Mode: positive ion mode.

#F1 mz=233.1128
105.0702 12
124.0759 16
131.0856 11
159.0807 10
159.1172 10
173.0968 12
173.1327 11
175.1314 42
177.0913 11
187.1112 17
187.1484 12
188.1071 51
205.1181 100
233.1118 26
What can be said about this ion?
Precursor loses CO to 205.1181. Small ions: 173.1327 C13H17+, 159.1172 C12H15+, 124.0759 C7H10NO+, 105.0702 C8H9+. Elutes at 4.9 min.

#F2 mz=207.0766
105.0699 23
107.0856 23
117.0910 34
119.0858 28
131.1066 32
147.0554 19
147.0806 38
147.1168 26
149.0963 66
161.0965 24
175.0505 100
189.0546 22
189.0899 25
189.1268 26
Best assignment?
Ion formula C10H11N2O3+; adduct and structure open. Elutes at 5.1 min.

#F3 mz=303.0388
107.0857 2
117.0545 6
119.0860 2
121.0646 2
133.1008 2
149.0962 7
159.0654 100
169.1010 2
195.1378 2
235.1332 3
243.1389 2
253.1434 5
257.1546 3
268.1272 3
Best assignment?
Small ions: 159.0654 C7H11O4+, 117.0545 C5H9O3+. Elutes at 5.1 min.

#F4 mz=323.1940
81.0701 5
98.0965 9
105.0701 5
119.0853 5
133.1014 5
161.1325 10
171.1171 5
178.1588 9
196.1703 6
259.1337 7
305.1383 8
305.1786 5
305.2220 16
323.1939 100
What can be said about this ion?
Likely formula C15H28N2O4 ([M+Na]+, ion C15H28N2NaO4+). Likely class: Carboxylic acids and derivatives. Another ion of the same compound would help confirm this. Estimated probability 0.93. Elutes at 5.4 min.
Annotated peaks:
81.0701 = C6H9+
98.0965 = C6H12N+
105.0701 = C8H9+
119.0853 = C9H11+
133.1014 = C10H13+
161.1325 = C12H17+
171.1171 = C13H15+
178.1588 = C12H20N+
196.1703 = C12H22NO+
323.1939 = C15H28N2NaO4+ precursor

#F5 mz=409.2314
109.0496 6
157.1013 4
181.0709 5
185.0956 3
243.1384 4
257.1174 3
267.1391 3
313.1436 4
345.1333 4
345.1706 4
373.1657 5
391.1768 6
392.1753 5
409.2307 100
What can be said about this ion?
Likely formula C19H34N2O6 ([M+Na]+, ion C19H34N2NaO6+). Another ion of the same compound would help confirm this. Estimated probability 0.93. Elutes at 5.5 min.
Annotated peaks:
109.0496 = C3H9O4+
157.1013 = C12H13+
181.0709 = C6H13O6+
185.0956 = C13H13O+
243.1384 = C16H19O2+
257.1174 = C16H17O3+
267.1391 = C18H19O2+
409.2307 = C19H34N2NaO6+ precursor

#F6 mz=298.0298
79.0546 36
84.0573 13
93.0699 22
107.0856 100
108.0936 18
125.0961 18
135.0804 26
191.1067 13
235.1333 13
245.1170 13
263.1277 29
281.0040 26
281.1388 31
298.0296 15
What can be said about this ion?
Precursor loses NH3 to 281.0040. Small ions: 93.0699 C7H9+, 79.0546 C6H7+. Elutes at 5.6 min.

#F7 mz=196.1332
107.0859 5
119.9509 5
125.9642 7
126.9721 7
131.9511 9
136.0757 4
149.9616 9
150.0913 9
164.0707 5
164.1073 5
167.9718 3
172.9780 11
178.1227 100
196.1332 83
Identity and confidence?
Ion formula C11H18NO2+; adduct and structure open. This scan alone may not settle the call. Estimated probability 0.98. Elutes at 6.1 min.
Annotated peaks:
107.0859 = C8H11+
150.0913 = C9H12NO+
164.1073 = C10H14NO+
178.1227 = C11H16NO+
196.1332 = C11H18NO2+ precursor

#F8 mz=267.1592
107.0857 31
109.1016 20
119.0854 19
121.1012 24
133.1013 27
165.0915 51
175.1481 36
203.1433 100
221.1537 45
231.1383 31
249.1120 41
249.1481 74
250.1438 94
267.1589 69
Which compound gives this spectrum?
Likely formula C15H22O4 ([M+H]+, ion C15H23O4+). Estimated probability 0.82. Elutes at 6.1 min.
Annotated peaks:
107.0857 = C8H11+
109.1016 = C8H13+
119.0854 = C9H11+
121.1012 = C9H13+
133.1013 = C10H13+
165.0915 = C10H13O2+
175.1481 = C13H19+
203.1433 = C14H19O+
221.1537 = C14H21O2+
231.1383 = C15H19O2+
249.1481 = C15H21O3+
267.1589 = C15H23O4+ precursor

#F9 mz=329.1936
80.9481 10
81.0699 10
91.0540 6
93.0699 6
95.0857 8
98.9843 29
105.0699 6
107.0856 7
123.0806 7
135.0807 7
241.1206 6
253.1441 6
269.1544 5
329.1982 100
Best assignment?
Small ions: 135.0807 C9H11O+, 123.0806 C8H11O+, 107.0856 C8H11+, 105.0699 C8H9+, 95.0857 C7H11+, 93.0699 C7H9+, 91.0540 C7H7+, 81.0699 C6H9+. Often a marker: 91.0540 (benzyl or tropylium); isomers are possible. Elutes at 8.5 min.

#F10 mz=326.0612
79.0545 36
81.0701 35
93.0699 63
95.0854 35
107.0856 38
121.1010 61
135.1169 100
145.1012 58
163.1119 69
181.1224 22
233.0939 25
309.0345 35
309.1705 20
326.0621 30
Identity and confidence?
Precursor loses NH3 to 309.0345. Small ions: 121.1010 C9H13+, 107.0856 C8H11+, 95.0854 C7H11+, 93.0699 C7H9+, 81.0701 C6H9+, 79.0545 C6H7+. Formula candidates: C15H17ClNO3S+ (score 0.48, explains 84%). Elutes at 8.5 min.

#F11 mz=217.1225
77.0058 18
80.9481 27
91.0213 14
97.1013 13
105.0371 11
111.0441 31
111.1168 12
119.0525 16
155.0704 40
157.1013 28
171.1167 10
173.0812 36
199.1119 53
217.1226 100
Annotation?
Ion formula C14H17O2+; adduct and structure open. Elutes at 9.2 min.

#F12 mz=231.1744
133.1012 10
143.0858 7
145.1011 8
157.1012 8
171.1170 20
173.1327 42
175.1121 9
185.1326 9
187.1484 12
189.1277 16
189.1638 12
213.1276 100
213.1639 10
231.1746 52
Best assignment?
Ion formula C16H23O+; adduct and structure open. Estimated probability 1.00. Elutes at 9.6 min.
Annotated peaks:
133.1012 = C10H13+
143.0858 = C11H11+
145.1011 = C11H13+
157.1012 = C12H13+
171.1170 = C13H15+
173.1327 = C13H17+
175.1121 = C12H15O+
185.1326 = C14H17+
187.1484 = C14H19+
189.1277 = C13H17O+
189.1638 = C14H21+
213.1639 = C16H21+
231.1746 = C16H23O+ precursor

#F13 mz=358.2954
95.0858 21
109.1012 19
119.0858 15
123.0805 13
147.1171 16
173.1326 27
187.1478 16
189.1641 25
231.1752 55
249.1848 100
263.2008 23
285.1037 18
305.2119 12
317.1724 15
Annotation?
Ion formula C20H40NO4+; adduct and structure open. This scan alone may not settle the call. Elutes at 9.6 min.

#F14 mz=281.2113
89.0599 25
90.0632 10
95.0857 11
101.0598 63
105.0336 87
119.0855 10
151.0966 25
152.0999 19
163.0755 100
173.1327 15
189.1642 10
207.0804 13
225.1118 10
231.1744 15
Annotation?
Likely formula C17H28O3 ([M+H]+, ion C17H29O3+). Estimated probability 0.81. Elutes at 9.6 min.
Annotated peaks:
95.0857 = C7H11+
101.0598 = C5H9O2+
105.0336 = C7H5O+
119.0855 = C9H11+
189.1642 = C14H21+
231.1744 = C16H23O+

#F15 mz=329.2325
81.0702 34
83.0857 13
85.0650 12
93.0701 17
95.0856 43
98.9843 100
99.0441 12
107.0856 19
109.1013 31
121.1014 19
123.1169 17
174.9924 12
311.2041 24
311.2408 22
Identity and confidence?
Ion formula C18H33O5+; adduct and structure open. This scan alone may not settle the call. Estimated probability 0.97. Elutes at 10.3 min.
Annotated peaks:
81.0702 = C6H9+
83.0857 = C6H11+
85.0650 = C5H9O+
93.0701 = C7H9+
95.0856 = C7H11+
99.0441 = C5H7O2+
107.0856 = C8H11+
109.1013 = C8H13+
121.1014 = C9H13+
123.1169 = C9H15+

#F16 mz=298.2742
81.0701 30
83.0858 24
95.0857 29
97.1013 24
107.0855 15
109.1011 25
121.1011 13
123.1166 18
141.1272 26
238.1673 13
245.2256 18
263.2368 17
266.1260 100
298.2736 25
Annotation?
Ion formula C18H36NO2+; adduct and structure open. Estimated probability 1.00. Elutes at 10.6 min.
Annotated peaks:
81.0701 = C6H9+
83.0858 = C6H11+
95.0857 = C7H11+
97.1013 = C7H13+
107.0855 = C8H11+
109.1011 = C8H13+
121.1011 = C9H13+
123.1166 = C9H15+
141.1272 = C9H17O+
245.2256 = C18H29+
263.2368 = C18H31O+
298.2736 = C18H36NO2+ precursor

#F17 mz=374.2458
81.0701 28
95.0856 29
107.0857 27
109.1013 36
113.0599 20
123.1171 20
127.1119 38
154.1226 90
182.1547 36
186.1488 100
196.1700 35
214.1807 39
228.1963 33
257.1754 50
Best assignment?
Small ions: 154.1226 C9H16NO+, 127.1119 C8H15O+, 123.1171 C9H15+, 113.0599 C6H9O2+, 109.1013 C8H13+, 107.0857 C8H11+, 95.0856 C7H11+, 81.0701 C6H9+. Formula candidates: C19H37NO4P+ (score 0.12, explains 91%). Elutes at 10.6 min.

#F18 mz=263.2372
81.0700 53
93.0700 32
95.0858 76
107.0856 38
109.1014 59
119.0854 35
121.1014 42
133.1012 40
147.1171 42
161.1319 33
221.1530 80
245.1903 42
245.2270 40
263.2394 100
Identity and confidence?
Ion formula C18H31O+; adduct and structure open. Estimated probability 1.00. Elutes at 10.7 min.
Annotated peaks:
81.0700 = C6H9+
93.0700 = C7H9+
95.0858 = C7H11+
107.0856 = C8H11+
109.1014 = C8H13+
119.0854 = C9H11+
121.1014 = C9H13+
133.1012 = C10H13+
147.1171 = C11H15+
161.1319 = C12H17+
245.2270 = C18H29+
263.2394 = C18H31O+ precursor

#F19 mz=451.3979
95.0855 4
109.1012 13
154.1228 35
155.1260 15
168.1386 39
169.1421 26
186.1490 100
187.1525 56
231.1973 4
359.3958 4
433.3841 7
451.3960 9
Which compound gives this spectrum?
Ion formula C28H52NO3+; adduct and structure open. What was isolated is the M+1 isotope of that ion. Estimated probability 0.94. Elutes at 11.7 min.

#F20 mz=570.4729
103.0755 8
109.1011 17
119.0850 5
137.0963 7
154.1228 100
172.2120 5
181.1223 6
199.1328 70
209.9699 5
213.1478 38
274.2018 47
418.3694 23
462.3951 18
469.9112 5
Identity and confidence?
Likely formula C33H63NO6 ([M+H]+, ion C33H64NO6+). Estimated probability 0.74. Elutes at 12.0 min.
Annotated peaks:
103.0755 = C5H11O2+
109.1011 = C8H13+
119.0850 = C9H11+
137.0963 = C9H13O+
154.1228 = C9H16NO+
181.1223 = C11H17O2+
199.1328 = C11H19O3+
213.1478 = C12H21O3+
274.2018 = C14H28NO4+

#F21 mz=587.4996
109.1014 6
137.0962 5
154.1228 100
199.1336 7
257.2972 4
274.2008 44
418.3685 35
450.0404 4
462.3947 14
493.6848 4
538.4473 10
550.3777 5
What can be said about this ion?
Best ion formula, uncertain: C33H67N2O6+. Another ion of the same compound would help confirm this. Estimated probability 0.82. Elutes at 12.0 min.
Annotated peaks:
109.1014 = C8H13+
137.0962 = C9H13O+
154.1228 = C9H16NO+
199.1336 = C11H19O3+
274.2008 = C14H28NO4+
538.4473 = C32H60NO5+

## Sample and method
Source given for the study: environmental samples
Acquired on: Q Exactive
Study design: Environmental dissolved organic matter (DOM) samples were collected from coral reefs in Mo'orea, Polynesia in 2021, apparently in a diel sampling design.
Material: reef water dissolved organic matter
Setting: coral reef
Project: Moorea2021 Diel PearlJam Recharge
Accession: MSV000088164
